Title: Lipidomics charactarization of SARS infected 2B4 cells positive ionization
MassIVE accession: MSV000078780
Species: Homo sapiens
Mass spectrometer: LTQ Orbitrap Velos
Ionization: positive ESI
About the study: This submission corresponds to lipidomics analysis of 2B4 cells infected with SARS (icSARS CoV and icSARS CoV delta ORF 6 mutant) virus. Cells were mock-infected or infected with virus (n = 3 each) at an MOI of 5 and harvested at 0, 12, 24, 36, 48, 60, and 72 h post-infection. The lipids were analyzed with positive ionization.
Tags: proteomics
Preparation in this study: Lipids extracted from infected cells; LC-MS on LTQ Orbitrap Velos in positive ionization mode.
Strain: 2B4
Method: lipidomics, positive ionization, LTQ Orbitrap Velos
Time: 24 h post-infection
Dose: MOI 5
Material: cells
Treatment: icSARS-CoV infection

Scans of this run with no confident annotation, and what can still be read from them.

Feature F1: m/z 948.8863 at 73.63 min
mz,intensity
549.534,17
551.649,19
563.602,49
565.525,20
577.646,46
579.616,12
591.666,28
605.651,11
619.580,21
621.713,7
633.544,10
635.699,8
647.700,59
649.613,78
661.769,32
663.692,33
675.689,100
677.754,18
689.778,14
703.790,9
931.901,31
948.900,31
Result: Best ion formula, uncertain: C60H118NO6+.

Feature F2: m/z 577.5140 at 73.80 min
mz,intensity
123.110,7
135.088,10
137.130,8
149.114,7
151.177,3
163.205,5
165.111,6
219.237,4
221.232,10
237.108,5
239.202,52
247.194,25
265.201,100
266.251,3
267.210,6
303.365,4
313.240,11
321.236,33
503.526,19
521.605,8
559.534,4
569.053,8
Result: Composition C37H69O4+; not identified further. A better scan would help confirm this.

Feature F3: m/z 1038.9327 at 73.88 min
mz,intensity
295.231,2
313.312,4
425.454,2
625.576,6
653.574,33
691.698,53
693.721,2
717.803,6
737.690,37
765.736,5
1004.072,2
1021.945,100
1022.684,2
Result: Best ion formula, uncertain: C67H124NO6+.

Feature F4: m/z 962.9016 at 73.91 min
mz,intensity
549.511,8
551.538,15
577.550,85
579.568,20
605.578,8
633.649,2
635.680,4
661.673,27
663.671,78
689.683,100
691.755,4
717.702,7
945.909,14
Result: Best ion formula, uncertain: C61H120NO6+.

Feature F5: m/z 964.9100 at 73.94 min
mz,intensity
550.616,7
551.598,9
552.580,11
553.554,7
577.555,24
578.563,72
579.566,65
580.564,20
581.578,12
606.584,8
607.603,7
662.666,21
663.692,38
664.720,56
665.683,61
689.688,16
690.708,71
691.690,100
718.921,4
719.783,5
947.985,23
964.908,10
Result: Best ion formula, uncertain: C61H120NO6+. The selected precursor is its M+2 isotope peak.

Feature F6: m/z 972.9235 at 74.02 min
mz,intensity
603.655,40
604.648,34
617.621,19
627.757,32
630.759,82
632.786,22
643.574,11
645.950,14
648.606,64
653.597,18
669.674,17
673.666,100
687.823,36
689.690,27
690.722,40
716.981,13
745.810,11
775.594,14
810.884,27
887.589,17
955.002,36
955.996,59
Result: Best ion formula, uncertain: C63H122NO5+.

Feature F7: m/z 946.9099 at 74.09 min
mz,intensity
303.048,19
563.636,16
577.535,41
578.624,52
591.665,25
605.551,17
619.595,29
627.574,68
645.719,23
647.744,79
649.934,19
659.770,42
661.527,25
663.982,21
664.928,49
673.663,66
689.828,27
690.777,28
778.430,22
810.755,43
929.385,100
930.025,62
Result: Best ion formula, uncertain: C61H120NO5+. A better scan would help confirm this.

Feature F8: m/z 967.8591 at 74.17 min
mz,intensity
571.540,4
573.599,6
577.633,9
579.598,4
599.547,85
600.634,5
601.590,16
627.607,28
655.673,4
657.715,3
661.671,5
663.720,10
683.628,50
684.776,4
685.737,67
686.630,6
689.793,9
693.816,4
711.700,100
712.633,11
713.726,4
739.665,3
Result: Composition C61H116NaO6+; not identified further. A better scan would help confirm this.

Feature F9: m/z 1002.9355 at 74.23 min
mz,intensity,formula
577.576,3,
589.559,14,
591.588,14,
603.556,38,C39H73NO3+•
605.607,24,
617.605,30,
619.640,5,
631.638,4,
633.701,2,
645.756,4,
661.768,3,
675.726,9,
687.770,4,
689.697,28,
701.771,19,
703.704,100,
704.443,4,
715.743,8,
717.802,10,
721.667,2,
729.759,9,
986.049,28,
Result: Best ion formula, uncertain: C64H124NO6+.

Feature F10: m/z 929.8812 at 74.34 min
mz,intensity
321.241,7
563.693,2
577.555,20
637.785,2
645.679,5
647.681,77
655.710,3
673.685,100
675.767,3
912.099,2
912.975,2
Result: Best ion formula, uncertain: C61H117O5+. A better scan would help confirm this.

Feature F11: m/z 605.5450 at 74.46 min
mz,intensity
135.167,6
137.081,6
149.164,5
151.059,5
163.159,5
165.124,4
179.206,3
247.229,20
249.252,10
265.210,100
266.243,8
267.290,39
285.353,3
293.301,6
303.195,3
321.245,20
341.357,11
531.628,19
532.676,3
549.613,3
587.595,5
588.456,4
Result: Best ion formula, uncertain: C39H73O4+.

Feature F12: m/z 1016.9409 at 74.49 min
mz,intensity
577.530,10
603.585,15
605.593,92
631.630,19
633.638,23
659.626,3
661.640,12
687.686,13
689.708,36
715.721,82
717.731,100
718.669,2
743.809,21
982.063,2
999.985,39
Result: Best ion formula, uncertain: C65H124NO6+. The selected precursor is its M+2 isotope peak.

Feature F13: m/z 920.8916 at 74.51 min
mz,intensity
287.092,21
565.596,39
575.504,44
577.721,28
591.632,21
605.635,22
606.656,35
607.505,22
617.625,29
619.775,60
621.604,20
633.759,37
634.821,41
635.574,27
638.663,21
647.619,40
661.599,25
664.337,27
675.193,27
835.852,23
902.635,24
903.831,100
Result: Best ion formula, uncertain: C59H118NO5+.

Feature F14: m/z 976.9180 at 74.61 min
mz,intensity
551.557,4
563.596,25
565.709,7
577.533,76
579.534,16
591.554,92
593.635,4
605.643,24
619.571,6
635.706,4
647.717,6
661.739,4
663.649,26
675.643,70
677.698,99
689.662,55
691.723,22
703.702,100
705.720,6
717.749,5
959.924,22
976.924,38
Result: Best ion formula, uncertain: C62H122NO6+. Likely class: Glycerolipids.

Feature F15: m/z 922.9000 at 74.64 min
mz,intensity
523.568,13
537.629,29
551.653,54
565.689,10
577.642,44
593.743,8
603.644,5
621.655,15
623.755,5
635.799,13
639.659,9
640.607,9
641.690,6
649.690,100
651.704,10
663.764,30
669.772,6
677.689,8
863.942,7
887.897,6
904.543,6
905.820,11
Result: Best ion formula, uncertain: C59H118NO5+. The selected precursor is its M+2 isotope peak.
